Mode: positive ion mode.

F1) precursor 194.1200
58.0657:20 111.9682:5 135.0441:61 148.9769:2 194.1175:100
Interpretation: C11H16NO2+; most likely C11H15NO2 as [M+H]+. No structure assigned. (p = 0.87). It comes off at 524 s.
Annotated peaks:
  58.0657 = C3H8N+
  135.0441 = C8H7O2+
  194.1175 = C11H16NO2+ (precursor)
Ranked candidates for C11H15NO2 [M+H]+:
  Butyl 4-aminobenzoate, CCCCOC(=O)c1ccc(N)cc1, p=0.35
  pentyl pyridine-4-carboxylate, CCCCCOC(=O)c1ccncc1, p=0.04
  something else, p=0.61

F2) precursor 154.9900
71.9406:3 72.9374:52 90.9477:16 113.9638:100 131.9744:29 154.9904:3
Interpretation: Reads as inorganic or metal-containing ion. (p = 0.80). It comes off at 524 s.

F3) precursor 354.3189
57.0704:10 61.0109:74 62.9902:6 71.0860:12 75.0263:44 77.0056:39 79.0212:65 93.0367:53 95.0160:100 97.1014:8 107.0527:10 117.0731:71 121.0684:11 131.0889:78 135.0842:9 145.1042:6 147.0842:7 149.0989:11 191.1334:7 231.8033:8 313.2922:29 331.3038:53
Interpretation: Low-mass fragments fit 97.1014 C7H13+, 71.0860 C5H11+, 57.0704 C4H9+. No formula scored well. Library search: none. It comes off at 516 s.

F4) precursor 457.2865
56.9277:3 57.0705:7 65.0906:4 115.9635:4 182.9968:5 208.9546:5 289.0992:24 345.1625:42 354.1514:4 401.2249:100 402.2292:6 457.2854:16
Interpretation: Best ion formula, uncertain: C28H42O3P+. (p = 0.71). It comes off at 517 s.
Annotated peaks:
  57.0705 = C4H9+
  289.0992 = C16H18O3P+
  345.1625 = C20H26O3P+
  401.2249 = C24H34O3P+
  457.2854 = C28H42O3P+ (precursor)
Ranked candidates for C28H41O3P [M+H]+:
  CC(C)(C)c1cc(C(C)(C)C)c2op(O)oc3c(C(C)(C)C)cc(C(C)(C)C)cc3c2c1, p=0.27
  something else, p=0.73

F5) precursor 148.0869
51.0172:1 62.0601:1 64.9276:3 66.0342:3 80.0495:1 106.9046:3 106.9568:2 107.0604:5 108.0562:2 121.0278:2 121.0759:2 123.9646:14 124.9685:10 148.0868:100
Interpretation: The ion is C8H10N3+. It comes off at 523 s.

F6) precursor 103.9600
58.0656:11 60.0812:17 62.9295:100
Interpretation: Reads as inorganic or metal-containing ion. (p = 0.80). It comes off at 527 s.

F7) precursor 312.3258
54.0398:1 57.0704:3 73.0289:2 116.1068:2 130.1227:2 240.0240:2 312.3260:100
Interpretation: C20H42NO+; most likely C20H41NO as [M+H]+. No structure assigned. (p = 0.85). It comes off at 526 s.
Annotated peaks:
  57.0704 = C4H9+
  116.1068 = C6H14NO+
  130.1227 = C7H16NO+
  312.3260 = C20H42NO+ (precursor)
Ranked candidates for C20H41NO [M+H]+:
  N,N-dimethyloctadecanamide, CCCCCCCCCCCCCCCCCC(=O)N(C)C, p=0.08
  2,6-dimethyl-4-tetradecylmorpholine, CCCCCCCCCCCCCCN1CC(C)OC(C)C1, p=0.07
  something else, p=0.85

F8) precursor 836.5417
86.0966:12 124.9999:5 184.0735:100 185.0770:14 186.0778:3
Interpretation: C46H79NO10P+; most likely C46H78NO10P as [M+H]+. No structure assigned. Likely class: Glycerophospholipids. A better scan would help confirm this. (p = 0.85). It comes off at 524 s.
Annotated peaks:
  86.0966 = C5H12N+
  124.9999 = C2H6O4P+
  184.0735 = C5H15NO4P+

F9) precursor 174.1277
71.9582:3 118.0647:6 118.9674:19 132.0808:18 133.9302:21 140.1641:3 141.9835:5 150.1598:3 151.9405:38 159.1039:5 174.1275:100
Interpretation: The ion is C12H16N+. A better scan would help confirm this. It comes off at 527 s.

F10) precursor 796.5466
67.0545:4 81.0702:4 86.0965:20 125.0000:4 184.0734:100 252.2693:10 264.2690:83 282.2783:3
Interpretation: Best ion formula, uncertain: C44H79NO9P+. A better scan would help confirm this. (p = 0.65). It comes off at 515 s.
Annotated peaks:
  86.0965 = C5H12N+
  184.0734 = C5H15NO4P+
  252.2693 = C17H34N+
  264.2690 = C18H34N+

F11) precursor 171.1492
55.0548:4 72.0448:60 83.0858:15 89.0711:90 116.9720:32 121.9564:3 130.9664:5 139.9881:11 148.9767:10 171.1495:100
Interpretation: [M+H]+ of C9H18N2O; best candidate, uncertain: 3-Cyclohexyl-1,1-dimethylurea, CN(C)C(=O)NC1CCCCC1. (p = 0.58). It comes off at 517 s.
Annotated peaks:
  55.0548 = C4H7+
  72.0448 = C3H6NO+
  83.0858 = C6H11+
  89.0711 = C3H9N2O+
  171.1495 = C9H19N2O+ (precursor)
Ranked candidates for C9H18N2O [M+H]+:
  3-Cyclohexyl-1,1-dimethylurea, CN(C)C(=O)NC1CCCCC1, p=0.58
  something else, p=0.42

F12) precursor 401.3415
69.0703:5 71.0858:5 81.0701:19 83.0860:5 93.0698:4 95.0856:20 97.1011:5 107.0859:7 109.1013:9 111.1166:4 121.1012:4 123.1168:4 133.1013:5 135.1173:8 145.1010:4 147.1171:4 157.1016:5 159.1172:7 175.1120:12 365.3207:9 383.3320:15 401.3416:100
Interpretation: Likely 7-Oxocholesterol, CC(C)CCCC(C)C1CCC2C3C(=O)C=C4CC(O)CCC4(C)C3CCC12C or a close isomer (C27H44O2, [M+H]+). Likely class: Steroids and steroid derivatives. (p = 0.76). It comes off at 523 s.
Annotated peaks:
  69.0703 = C5H9+
  71.0858 = C5H11+
  81.0701 = C6H9+
  83.0860 = C6H11+
  93.0698 = C7H9+
  95.0856 = C7H11+
  97.1011 = C7H13+
  107.0859 = C8H11+
  109.1013 = C8H13+
  111.1166 = C8H15+
  121.1012 = C9H13+
  123.1168 = C9H15+
  133.1013 = C10H13+
  135.1173 = C10H15+
  145.1010 = C11H13+
  147.1171 = C11H15+
  157.1016 = C12H13+
  159.1172 = C12H15+
  175.1120 = C12H15O+
  365.3207 = C27H41+
  383.3320 = C27H43O+
  401.3416 = C27H45O2+ (precursor)
Ranked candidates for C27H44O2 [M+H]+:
  7-Oxocholesterol, CC(C)CCCC(C)C1CCC2C3C(=O)C=C4CC(O)CCC4(C)C3CCC12C, p=0.45
  CC(C)CCCC(C)C1CCC2C3C(=O)C4OC45CCCCC5(C)C3CCC12C, p=0.06
  7-Dehydrocholesterol 5,6-oxide, CC(C)CCCC(C)C1CCC2C3=CC4OC45CC(O)CCC5(C)C3CCC21C, p=0.04
  something else, p=0.45

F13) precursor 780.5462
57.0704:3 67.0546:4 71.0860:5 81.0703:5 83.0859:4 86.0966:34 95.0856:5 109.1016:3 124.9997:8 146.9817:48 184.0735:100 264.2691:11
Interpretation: Low-mass fragments fit 95.0856 C7H11+, 86.0966 C5H12N+. No formula scored well. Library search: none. It comes off at 526 s.

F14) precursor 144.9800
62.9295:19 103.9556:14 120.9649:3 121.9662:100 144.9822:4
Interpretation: Reads as inorganic or metal-containing ion. A better scan would help confirm this. (p = 0.78). It comes off at 527 s.

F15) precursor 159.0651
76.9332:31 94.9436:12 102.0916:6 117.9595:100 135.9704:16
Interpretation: Reads as inorganic or metal-containing ion. (p = 0.80). It comes off at 526 s.

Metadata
Organism: Mus musculus
Acquired on: Q Exactive
Preparation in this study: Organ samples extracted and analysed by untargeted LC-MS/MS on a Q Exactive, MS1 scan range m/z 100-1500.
Sample: sex: female
Dataset: ABX 3D Mouse Plates 22-28
